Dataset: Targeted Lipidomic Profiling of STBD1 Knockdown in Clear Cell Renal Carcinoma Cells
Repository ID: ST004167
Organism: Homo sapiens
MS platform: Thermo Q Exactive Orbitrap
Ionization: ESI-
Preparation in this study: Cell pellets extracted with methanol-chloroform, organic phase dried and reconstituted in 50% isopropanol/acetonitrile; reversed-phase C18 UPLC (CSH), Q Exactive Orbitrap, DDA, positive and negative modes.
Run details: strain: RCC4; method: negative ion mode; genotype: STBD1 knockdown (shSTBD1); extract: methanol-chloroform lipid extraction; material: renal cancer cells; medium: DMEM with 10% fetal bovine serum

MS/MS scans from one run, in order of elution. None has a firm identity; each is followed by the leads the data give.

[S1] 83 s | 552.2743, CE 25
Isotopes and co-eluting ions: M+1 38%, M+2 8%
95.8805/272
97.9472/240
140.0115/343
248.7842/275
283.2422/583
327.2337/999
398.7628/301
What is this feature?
No formula scored well. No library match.

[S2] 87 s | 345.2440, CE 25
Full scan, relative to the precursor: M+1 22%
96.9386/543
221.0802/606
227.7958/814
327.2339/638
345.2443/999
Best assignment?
Ion formula probably C22H33O3-. Much of the strong signal is not assigned to this ion.

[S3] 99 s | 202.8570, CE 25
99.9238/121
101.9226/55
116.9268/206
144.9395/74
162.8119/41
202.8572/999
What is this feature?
Reads as inorganic or metal-containing ion. Estimated probability 0.65. The spectrum may be mixed.

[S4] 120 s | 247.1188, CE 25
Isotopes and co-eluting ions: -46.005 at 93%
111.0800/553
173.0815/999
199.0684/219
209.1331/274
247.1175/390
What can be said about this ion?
Composition C11H19O6-; not identified further.

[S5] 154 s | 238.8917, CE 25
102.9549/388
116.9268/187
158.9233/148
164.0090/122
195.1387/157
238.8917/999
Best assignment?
Reads as inorganic or metal-containing ion. Estimated probability 0.65. The spectrum may be mixed.

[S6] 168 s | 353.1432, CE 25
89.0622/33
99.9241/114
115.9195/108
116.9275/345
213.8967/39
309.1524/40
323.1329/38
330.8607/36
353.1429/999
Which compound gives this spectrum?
Precursor loses CH2O to 323.1329, CO2 to 309.1524. No formula scored well. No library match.

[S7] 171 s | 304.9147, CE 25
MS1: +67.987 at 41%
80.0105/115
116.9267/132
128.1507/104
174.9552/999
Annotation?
Reads as inorganic or metal-containing ion. Estimated probability 0.65.

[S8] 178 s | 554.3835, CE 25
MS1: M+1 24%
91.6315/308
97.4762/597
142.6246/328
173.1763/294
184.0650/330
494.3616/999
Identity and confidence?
Composition C27H57NO8P-; not identified further. A better scan would help confirm this. Much of the strong signal is not assigned to this ion.

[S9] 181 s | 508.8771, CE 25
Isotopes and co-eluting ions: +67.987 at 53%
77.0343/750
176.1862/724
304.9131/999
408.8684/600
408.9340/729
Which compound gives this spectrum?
Reads as inorganic or metal-containing ion. Estimated probability 0.65.

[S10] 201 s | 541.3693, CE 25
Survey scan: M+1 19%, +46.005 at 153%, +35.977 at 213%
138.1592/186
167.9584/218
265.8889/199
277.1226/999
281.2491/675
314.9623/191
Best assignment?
Tentative formulas, best first: C37H49O3- 0.67. Top candidate: [M-H]- of C37H50O3. If C37H49O3-: fragments: 281.2491 C18H33O2-, 277.1226 C19H17O2-. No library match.

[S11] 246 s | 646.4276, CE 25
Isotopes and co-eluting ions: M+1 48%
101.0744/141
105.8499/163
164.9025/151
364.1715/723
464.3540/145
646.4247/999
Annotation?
Tentative formulas, best first: C44H56NO3- 0.13. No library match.

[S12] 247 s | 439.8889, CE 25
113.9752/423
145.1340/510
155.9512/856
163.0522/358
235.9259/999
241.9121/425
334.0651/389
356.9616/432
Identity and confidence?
Reads as inorganic or metal-containing ion. Estimated probability 0.65. The spectrum may be mixed.

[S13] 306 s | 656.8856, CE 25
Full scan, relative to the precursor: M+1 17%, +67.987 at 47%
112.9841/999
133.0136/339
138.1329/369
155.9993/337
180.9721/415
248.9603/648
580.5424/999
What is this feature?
Reads as inorganic or metal-containing ion. Estimated probability 0.65.

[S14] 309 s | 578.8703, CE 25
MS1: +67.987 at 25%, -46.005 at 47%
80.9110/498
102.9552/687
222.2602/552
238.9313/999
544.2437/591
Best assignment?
Reads as inorganic or metal-containing ion. Estimated probability 0.65.

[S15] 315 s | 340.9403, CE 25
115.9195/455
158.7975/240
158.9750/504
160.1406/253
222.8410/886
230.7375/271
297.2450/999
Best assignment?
Reads as inorganic or metal-containing ion. Estimated probability 0.80. The spectrum may be mixed.

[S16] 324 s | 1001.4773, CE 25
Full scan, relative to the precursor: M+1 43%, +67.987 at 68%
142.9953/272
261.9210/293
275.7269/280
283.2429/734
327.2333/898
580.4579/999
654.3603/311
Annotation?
Ion formula probably C47H80NaO17P2-. This ion alone may not settle the call. Estimated probability 0.58.
Peaks: 142.9953 C3H4NaO5-; 283.2429 C21H31-; 327.2333 C22H31O2-
